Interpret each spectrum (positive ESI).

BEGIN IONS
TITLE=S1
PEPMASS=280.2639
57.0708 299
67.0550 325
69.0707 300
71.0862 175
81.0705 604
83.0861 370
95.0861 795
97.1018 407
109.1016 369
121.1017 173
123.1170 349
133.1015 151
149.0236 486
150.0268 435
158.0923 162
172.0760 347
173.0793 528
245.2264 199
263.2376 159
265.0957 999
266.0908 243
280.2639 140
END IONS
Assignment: The ion is C18H34NO+. Elutes at 2293 s.
Fragment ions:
- 57.0708 C4H9+
- 67.0550 C5H7+
- 69.0707 C5H9+
- 71.0862 C5H11+
- 81.0705 C6H9+
- 83.0861 C6H11+
- 95.0861 C7H11+
- 97.1018 C7H13+
- 109.1016 C8H13+
- 121.1017 C9H13+
- 123.1170 C9H15+
- 133.1015 C10H13+
- 263.2376 C18H31O+ loss of NH3
- 280.2639 C18H34NO+ (precursor)

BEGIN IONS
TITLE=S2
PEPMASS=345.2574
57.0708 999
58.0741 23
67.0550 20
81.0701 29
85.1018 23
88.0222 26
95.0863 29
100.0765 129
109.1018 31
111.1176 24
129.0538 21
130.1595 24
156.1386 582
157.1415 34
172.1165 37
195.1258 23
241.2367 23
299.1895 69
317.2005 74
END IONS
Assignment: Small ions: 100.0765 C5H10NO+, 57.0708 C4H9+. Tentative formulas, best first: C18H37N2O2S+ 0.08. Elutes at 2295 s.

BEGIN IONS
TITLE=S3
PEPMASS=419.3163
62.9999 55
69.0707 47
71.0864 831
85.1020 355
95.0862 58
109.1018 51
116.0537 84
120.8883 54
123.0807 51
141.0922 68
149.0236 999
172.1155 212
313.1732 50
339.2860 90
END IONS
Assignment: [M+H]+ of C26H42O4; probably Diisononyl phthalate, CC(C)CCCCCCOC(=O)c1ccccc1C(=O)OCCCCCCC(C)C or a near isomer. Class: Benzene and substituted derivatives. Elutes at 2295 s.
Chance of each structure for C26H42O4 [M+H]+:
- Diisononyl phthalate, CC(C)CCCCCCOC(=O)c1ccccc1C(=O)OCCCCCCC(C)C: 20%
- Bis(3,5,5-trimethylhexyl) phthalate, CC(CCOC(=O)c1ccccc1C(=O)OCCC(C)CC(C)(C)C)CC(C)(C)C: 9%
- bis(2,4-dimethylheptyl) benzene-1,2-dicarboxylate, CCCC(C)CC(C)COC(=O)c1ccccc1C(=O)OCC(C)CC(C)CCC: 5%
- Dinonyl phthalate, CCCCCCCCCOC(=O)c1ccccc1C(=O)OCCCCCCCCC: 4%
- something else: 62%
Fragment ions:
- 69.0707 C5H9+
- 71.0864 C5H11+
- 85.1020 C6H13+
- 95.0862 C7H11+
- 109.1018 C8H13+
- 123.0807 C8H11O+
- 141.0922 C8H13O2+
- 149.0236 C8H5O3+

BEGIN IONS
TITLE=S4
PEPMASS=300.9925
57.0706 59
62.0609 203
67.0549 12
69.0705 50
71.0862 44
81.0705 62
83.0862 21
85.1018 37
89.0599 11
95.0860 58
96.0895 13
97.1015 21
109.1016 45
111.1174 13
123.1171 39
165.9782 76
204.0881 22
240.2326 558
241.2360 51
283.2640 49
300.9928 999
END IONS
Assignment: Small ions: 95.0860 C7H11+, 85.1018 C6H13+, 81.0705 C6H9+, 71.0862 C5H11+, 69.0705 C5H9+, 62.0609 C2H8NO+, 57.0706 C4H9+. Elutes at 2296 s.

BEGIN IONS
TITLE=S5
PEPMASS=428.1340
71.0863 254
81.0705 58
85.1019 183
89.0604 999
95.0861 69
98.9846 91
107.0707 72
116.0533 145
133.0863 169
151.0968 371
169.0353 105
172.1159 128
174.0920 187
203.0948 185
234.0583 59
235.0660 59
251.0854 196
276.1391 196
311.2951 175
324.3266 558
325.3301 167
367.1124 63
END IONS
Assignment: Best ion formula, uncertain: C22H22NO8+. Elutes at 2296 s.
Fragment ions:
- 71.0863 C5H11+
- 81.0705 C6H9+
- 85.1019 C6H13+
- 89.0604 C4H9O2+
- 95.0861 C7H11+
- 107.0707 C4H11O3+
- 133.0863 C6H13O3+
- 169.0353 C4H9O7+
- 203.0948 C12H13NO2+•
- 276.1391 C19H18NO+

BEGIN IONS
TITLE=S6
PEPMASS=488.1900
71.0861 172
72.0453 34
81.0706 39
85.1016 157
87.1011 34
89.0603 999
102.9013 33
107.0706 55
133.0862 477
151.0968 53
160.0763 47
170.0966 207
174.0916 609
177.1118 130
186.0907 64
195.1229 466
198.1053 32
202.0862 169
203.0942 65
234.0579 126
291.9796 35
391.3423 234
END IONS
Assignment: Small ions: 107.0706 C4H11O3+, 89.0603 C4H9O2+, 85.1016 C6H13+, 71.0861 C5H11+. Commonly read as 89.0603 (polyethylene glycol unit), though other structures fit. Elutes at 2296 s.

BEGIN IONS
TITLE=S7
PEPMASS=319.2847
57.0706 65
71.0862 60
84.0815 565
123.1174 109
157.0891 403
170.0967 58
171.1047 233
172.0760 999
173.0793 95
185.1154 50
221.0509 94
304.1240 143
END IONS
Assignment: Small ions: 84.0815 C5H10N+, 71.0862 C5H11+, 57.0706 C4H9+. Commonly read as 84.0815 (lysine or pipecolate immonium), though other structures fit. Elutes at 2296 s.

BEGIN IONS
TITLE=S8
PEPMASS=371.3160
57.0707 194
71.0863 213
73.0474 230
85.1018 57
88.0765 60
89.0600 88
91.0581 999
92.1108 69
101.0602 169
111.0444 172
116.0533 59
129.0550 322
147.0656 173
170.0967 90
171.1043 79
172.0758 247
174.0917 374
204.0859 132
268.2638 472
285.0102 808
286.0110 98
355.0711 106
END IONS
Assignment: C22H43O4+; most likely C22H42O4 as [M+H]+. No structure assigned. Some main peaks are unassigned, so the spectrum may be mixed. Elutes at 2296 s.

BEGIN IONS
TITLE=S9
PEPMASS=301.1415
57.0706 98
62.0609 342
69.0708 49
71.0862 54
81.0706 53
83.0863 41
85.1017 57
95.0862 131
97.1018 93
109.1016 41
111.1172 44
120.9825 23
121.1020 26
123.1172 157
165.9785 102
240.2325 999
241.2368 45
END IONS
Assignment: Small ions: 123.1172 C9H15+, 97.1018 C7H13+, 95.0862 C7H11+, 85.1017 C6H13+, 81.0706 C6H9+, 71.0862 C5H11+, 62.0609 C2H8NO+, 57.0706 C4H9+. Elutes at 2297 s.

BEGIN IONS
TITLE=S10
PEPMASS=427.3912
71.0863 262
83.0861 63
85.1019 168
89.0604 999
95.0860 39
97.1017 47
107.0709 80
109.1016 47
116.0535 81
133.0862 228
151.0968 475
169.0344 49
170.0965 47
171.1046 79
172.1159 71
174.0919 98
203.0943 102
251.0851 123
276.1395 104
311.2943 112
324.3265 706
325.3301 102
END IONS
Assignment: C25H51N2O3+; most likely C25H50N2O3 as [M+H]+. No structure assigned. Class: Carboxylic acids and derivatives. Elutes at 2297 s.
Chance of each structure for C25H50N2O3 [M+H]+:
- carboxymethyl-dimethyl-[3-(octadecanoylamino)propyl]azanium, CCCCCCCCCCCCCCCCCC(=O)NCCC[N+](C)(C)CC(=O)[O-]: 36%
- CC(C)CCCCCCCCCCCCCCC(=O)NCCC[N+](C)(C)CC(=O)[O-]: 5%
- something else: 59%
Fragment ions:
- 71.0863 C5H11+
- 83.0861 C6H11+
- 85.1019 C6H13+
- 97.1017 C7H13+
- 107.0709 C4H11O3+
- 109.1016 C8H13+
- 324.3265 C21H42NO+

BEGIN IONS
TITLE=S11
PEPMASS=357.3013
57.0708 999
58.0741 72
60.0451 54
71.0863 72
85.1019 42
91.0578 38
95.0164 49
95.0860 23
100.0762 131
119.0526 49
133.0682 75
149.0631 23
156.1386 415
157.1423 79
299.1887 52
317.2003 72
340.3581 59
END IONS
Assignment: Best ion formula, uncertain: C21H41O4+. Elutes at 2298 s.
Fragment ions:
- 57.0708 C4H9+
- 71.0863 C5H11+
- 85.1019 C6H13+

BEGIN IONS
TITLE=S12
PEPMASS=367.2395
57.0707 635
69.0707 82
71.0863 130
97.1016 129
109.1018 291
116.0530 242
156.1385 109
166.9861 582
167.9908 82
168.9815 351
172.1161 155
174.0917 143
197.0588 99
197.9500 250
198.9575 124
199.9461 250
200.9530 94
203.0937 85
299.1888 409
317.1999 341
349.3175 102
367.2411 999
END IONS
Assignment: Small ions: 109.1018 C8H13+, 97.1016 C7H13+, 71.0863 C5H11+, 69.0707 C5H9+, 57.0707 C4H9+. Elutes at 2298 s.

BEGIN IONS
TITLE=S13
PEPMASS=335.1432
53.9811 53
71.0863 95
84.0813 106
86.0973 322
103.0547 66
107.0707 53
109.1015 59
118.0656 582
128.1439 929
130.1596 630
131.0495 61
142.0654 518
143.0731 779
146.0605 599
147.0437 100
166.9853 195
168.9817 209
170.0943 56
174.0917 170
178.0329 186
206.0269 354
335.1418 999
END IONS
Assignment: Small ions: 142.0654 C10H8N+, 130.1596 C8H20N+, 128.1439 C8H18N+, 118.0656 C8H8N+, 109.1015 C8H13+, 107.0707 C4H11O3+, 103.0547 C8H7+, 86.0973 C5H12N+, 84.0813 C5H10N+, 71.0863 C5H11+. Commonly read as 86.0973 (leucine or isoleucine immonium), though other structures fit. Tentative formulas, best first: C17H23N2O3S+ 0.50. Elutes at 2300 s.

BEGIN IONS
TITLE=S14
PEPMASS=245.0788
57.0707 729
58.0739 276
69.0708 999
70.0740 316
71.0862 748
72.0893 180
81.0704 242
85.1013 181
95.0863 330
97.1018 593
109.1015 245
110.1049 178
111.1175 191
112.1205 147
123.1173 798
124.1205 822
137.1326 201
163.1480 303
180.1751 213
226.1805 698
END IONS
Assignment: The ion is C12H14NaO4+. Another ion of the same compound would help confirm this. Elutes at 2300 s.

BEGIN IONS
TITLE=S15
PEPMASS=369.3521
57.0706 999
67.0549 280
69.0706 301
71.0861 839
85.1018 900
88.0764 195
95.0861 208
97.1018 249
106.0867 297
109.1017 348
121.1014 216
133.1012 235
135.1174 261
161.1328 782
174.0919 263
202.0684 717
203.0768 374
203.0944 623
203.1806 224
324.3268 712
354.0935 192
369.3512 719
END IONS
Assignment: Best ion formula, uncertain: C27H45+. Elutes at 2300 s.
Fragment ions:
- 57.0706 C4H9+
- 67.0549 C5H7+
- 69.0706 C5H9+
- 71.0861 C5H11+
- 85.1018 C6H13+
- 95.0861 C7H11+
- 97.1018 C7H13+
- 109.1017 C8H13+
- 121.1014 C9H13+
- 133.1012 C10H13+
- 135.1174 C10H15+
- 161.1328 C12H17+
- 203.1806 C15H23+
- 369.3512 C27H45+ (precursor)

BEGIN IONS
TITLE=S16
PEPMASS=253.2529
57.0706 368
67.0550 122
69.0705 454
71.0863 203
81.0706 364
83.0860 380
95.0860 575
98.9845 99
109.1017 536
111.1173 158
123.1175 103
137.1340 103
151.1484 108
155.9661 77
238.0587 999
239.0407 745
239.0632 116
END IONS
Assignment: Best ion formula, uncertain: C17H33O+. Elutes at 2300 s.
Fragment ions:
- 57.0706 C4H9+
- 67.0550 C5H7+
- 69.0705 C5H9+
- 71.0863 C5H11+
- 81.0706 C6H9+
- 83.0860 C6H11+
- 95.0860 C7H11+
- 109.1017 C8H13+
- 111.1173 C8H15+
- 123.1175 C9H15+
- 137.1340 C10H17+
- 151.1484 C11H19+

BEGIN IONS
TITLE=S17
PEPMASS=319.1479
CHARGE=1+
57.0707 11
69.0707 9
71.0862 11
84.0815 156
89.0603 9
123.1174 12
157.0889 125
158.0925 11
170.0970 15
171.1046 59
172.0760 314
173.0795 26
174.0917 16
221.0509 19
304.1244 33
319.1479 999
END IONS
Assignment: [M+H]+ of C17H22N2O2S, probably N,N-dimethyl-5-piperidin-1-ylsulfonylnaphthalen-1-amine, CN(C)c1cccc2c(S(=O)(=O)N3CCCCC3)cccc12. Elutes at 2301 s.
Chance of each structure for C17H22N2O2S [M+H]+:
- N,N-dimethyl-5-piperidin-1-ylsulfonylnaphthalen-1-amine, CN(C)c1cccc2c(S(=O)(=O)N3CCCCC3)cccc12: 74%
- something else: 26%
Fragment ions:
- 84.0815 C5H10N+ tetrahydropyridinium (piperidine type)
- 157.0889 C11H11N+•
- 172.0760 C11H10NO+
- 304.1244 C16H20N2O2S+•
- 319.1479 C17H23N2O2S+ (precursor)

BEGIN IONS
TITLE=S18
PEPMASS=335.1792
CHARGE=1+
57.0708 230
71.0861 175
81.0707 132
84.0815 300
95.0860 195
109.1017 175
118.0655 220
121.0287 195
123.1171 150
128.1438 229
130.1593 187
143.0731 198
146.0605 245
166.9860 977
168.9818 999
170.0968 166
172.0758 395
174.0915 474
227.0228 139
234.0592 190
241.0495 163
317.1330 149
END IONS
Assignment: Small ions: 130.1593 C8H20N+, 128.1438 C8H18N+, 123.1171 C9H15+, 118.0655 C8H8N+, 109.1017 C8H13+, 95.0860 C7H11+, 84.0815 C5H10N+, 81.0707 C6H9+, 71.0861 C5H11+, 57.0708 C4H9+. Commonly read as 84.0815 (lysine or pipecolate immonium), though other structures fit. Elutes at 2301 s.

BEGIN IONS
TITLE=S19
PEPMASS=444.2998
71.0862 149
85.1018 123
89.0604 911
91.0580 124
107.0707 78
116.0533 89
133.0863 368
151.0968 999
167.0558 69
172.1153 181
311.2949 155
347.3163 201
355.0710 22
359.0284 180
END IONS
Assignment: C20H46NO7S+; most likely C20H42O7S as [M+NH4]+. No structure assigned. Elutes at 2301 s.
Chance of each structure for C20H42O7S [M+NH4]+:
- 2-[2-(2-tetradecoxyethoxy)ethoxy]ethyl hydrogen sulfate, CCCCCCCCCCCCCCOCCOCCOCCOS(=O)(=O)O: 37%
- something else: 63%
Fragment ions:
- 71.0862 C5H11+
- 85.1018 C6H13+
- 89.0604 C4H9O2+
- 91.0580 C4H11S+
- 107.0707 C4H11O3+
- 133.0863 C6H13O3+
- 151.0968 C6H15O4+
- 167.0558 C5H11O6+
- 347.3163 C20H43O4+ loss of H3NO3S

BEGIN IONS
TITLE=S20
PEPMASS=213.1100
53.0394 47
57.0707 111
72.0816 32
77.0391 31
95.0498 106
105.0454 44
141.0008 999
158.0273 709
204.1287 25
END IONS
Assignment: Small ions: 57.0707 C4H9+. Elutes at 2302 s.

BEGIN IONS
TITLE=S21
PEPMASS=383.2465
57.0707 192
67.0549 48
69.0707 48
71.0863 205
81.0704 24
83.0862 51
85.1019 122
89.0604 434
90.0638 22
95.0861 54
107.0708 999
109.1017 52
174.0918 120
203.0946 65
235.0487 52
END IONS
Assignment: [M+H]+ of C18H38O6S; a weak lead is 2-(2-tetradecoxyethoxy)ethyl hydrogen sulfate, CCCCCCCCCCCCCCOCCOCCOS(=O)(=O)O or something close to it. Class: Organic sulfuric acids and derivatives. Elutes at 2302 s.
Chance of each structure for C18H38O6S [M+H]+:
- 2-(2-tetradecoxyethoxy)ethyl hydrogen sulfate, CCCCCCCCCCCCCCOCCOCCOS(=O)(=O)O: 37%
- something else: 63%
Fragment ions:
- 57.0707 C4H9+
- 67.0549 C5H7+
- 69.0707 C5H9+
- 71.0863 C5H11+
- 83.0862 C6H11+
- 85.1019 C6H13+
- 89.0604 C4H9O2+
- 95.0861 C7H11+
- 107.0708 C4H11O3+
- 109.1017 C8H13+

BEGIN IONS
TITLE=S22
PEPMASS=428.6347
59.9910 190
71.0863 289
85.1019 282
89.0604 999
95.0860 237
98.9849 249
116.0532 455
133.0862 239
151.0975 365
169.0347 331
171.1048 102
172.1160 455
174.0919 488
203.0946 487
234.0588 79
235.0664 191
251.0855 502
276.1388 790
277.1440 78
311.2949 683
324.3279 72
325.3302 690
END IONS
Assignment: Small ions: 151.0975 C6H15O4+, 95.0860 C7H11+, 89.0604 C4H9O2+, 85.1019 C6H13+, 71.0863 C5H11+. Commonly read as 89.0604 (polyethylene glycol unit), though other structures fit. Elutes at 2302 s.

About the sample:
Source given for the study: environmental samples
Run details: material: fracking fluid; method: amino acid targeted analysis
Data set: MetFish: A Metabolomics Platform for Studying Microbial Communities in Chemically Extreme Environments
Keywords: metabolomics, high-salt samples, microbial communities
